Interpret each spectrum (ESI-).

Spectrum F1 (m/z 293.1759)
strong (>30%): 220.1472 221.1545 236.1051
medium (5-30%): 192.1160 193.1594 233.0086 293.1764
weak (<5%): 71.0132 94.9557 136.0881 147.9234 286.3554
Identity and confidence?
Likely CC(C)(C)C1=CC(O)(CCC(=O)O)C=C(C(C)(C)C)C1=O or a close isomer (C17H26O4, [M-H]-). Class: Prenol lipids. (p = 0.81). tR 7.8 min. Energy setting: 30.
Annotated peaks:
  m/z 193.1594 C13H21O- loss of C4H4O3
  m/z 220.1472 C14H20O2-•
  m/z 221.1545 C14H21O2- loss of C3H4O2
  m/z 236.1051 C13H16O4-•
  m/z 293.1764 C17H25O4- precursor
Chance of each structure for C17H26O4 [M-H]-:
  CC(C)(C)C1=CC(O)(CCC(=O)O)C=C(C(C)(C)C)C1=O (0.44)
  other (0.56)

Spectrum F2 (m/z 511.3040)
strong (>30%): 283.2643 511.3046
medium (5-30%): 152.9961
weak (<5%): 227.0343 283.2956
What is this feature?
Tentatively the lipid LPG 18:0 (C24H49O9P, [M-H]-). (p = 0.59). tR 6.8 min. Energy setting: 30.
Annotated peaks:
  m/z 152.9961 C3H6O5P-
  m/z 283.2643 C18H35O2-
  m/z 511.3046 C24H48O9P- precursor

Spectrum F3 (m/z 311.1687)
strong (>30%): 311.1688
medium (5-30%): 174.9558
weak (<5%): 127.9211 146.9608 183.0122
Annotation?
The ion is C17H27O3S-. This scan alone may not settle the call. tR 7.1 min. Energy setting: 30.

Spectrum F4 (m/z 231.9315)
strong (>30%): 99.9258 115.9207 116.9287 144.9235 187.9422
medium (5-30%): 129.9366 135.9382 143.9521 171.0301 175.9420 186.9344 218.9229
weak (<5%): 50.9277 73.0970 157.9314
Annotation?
Likely inorganic or metal-containing ion. (p = 0.80). tR 6.9 min. Energy setting: 30.

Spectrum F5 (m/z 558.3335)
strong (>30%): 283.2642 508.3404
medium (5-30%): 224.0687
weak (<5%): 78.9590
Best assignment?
Likely the lipid LPC 18:0 (C26H54NO7P, [M+Cl]-). (p = 0.86). tR 7.4 min. Energy setting: 30.
Annotated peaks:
  m/z 283.2642 C18H35O2-

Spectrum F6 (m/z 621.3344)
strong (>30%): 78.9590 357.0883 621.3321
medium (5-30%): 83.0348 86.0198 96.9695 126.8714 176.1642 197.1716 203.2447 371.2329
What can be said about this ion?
C29H54N2O8PS-; most likely C29H55N2O8PS as [M-H]-. No structure assigned. (p = 0.82). tR 7.1 min. Energy setting: 30.
Annotated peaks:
  m/z 78.9590 O3P-
  m/z 96.9695 H2O4P-
  m/z 357.0883 C11H22N2O7PS-
  m/z 621.3321 C29H54N2O8PS- precursor
Chance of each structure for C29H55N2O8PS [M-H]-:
  CCCCCCCCC=CCCCCCCCC(=O)SCCNC(=O)CCNC(=O)C(O)C(C)(C)COP(=O)(O)O (0.48)
  CCCCCCCCC=CCCCCCCCC(=O)OC(C(=O)NCCC(=O)NCCS)C(C)(C)COP(=O)(O)O (in silico) (0.04)
  other (0.48)

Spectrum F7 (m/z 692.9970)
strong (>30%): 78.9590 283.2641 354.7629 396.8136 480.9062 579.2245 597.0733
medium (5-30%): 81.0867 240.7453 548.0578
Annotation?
Likely inorganic or metal-containing ion. This scan alone may not settle the call. (p = 0.78). tR 7.8 min. Energy setting: 30.

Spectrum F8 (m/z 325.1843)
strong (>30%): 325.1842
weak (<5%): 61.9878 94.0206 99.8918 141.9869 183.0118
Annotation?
The ion is C18H29O3S-. This scan alone may not settle the call. tR 6.8 min. Energy setting: 30.

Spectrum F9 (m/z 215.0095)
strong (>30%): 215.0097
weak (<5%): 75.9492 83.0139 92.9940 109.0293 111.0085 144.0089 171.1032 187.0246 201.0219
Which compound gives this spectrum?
Ion formula probably C10H3N2O4-. This scan alone may not settle the call. tR 7.5 min. Energy setting: 30.

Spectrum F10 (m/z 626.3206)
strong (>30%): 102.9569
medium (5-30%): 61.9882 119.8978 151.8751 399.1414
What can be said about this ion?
Ion formula probably C27H55ClNNaO9P-. This ion alone may not settle the call. (p = 0.62). tR 7.6 min. Energy setting: 30.

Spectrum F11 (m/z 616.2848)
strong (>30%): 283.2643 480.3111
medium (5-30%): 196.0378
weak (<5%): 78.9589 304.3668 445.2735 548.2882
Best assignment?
Candidate ion formulas, none certain: C36H43NO6P- (80% of fragment height). tR 7.7 min. Energy setting: 30.

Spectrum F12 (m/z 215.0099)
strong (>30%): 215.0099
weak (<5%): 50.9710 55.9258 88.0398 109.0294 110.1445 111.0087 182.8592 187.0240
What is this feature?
Ion formula probably C10H3N2O4-. This scan alone may not settle the call. tR 7.0 min. Energy setting: 30.

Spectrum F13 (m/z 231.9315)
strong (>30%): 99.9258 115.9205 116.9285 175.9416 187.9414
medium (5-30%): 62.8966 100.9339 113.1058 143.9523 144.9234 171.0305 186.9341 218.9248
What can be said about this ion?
Likely inorganic or metal-containing ion. (p = 0.80). tR 7.6 min. Energy setting: 30.

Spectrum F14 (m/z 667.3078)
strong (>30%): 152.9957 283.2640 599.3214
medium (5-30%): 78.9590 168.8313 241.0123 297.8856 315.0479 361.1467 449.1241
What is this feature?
Likely the lipid LPI 18:0 (C27H53O12P, [M-H+HCOONa]-). This ion alone may not settle the call. (p = 0.79). tR 6.8 min. Energy setting: 30.
Annotated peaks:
  m/z 78.9590 O3P-
  m/z 283.2640 C18H35O2-
  m/z 599.3214 C27H52O12P- loss of CHNaO2

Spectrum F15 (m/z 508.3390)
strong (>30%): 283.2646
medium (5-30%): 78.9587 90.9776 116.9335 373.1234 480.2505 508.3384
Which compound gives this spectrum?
Candidate ion formulas, none certain: C27H46N3O6- (43% of fragment height). tR 7.8 min. Energy setting: 30.

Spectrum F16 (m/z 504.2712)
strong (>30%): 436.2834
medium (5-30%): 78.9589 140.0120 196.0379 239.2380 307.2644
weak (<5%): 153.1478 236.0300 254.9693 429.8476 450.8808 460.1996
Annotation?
Likely the lipid LPE O-16:1 (C21H44NO6P, [M-H+HCOONa]-). This ion alone may not settle the call. (p = 0.87). tR 7.0 min. Energy setting: 30.
Annotated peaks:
  m/z 78.9589 O3P-
  m/z 239.2380 C16H31O-
  m/z 307.2644 C20H35O2- loss of C2H9NNaO6P
  m/z 436.2834 C21H43NO6P- loss of CHNaO2

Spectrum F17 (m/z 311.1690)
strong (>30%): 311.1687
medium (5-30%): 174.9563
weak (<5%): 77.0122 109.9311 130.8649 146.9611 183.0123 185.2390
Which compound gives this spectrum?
Ion formula probably C17H27O3S-. The call may need more than this one scan. tR 7.3 min. Energy setting: 30.

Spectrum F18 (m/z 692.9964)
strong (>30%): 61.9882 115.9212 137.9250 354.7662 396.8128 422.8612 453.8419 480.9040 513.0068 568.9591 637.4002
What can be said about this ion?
Likely inorganic or metal-containing ion. (p = 0.65). tR 6.9 min. Energy setting: 30.

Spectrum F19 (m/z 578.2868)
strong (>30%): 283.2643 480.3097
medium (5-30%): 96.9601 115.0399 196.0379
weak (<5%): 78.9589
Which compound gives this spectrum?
Mass differences fit H3PO4 to 480.3097. tR 7.7 min. Energy setting: 30.

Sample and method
Instrument: Thermo Q Exactive Orbitrap
Method: negative mode
Run type: pooled QC
Run details: sample source: Heart; treatment: High Fat Diet; material: Heart; genotype: WT
Project: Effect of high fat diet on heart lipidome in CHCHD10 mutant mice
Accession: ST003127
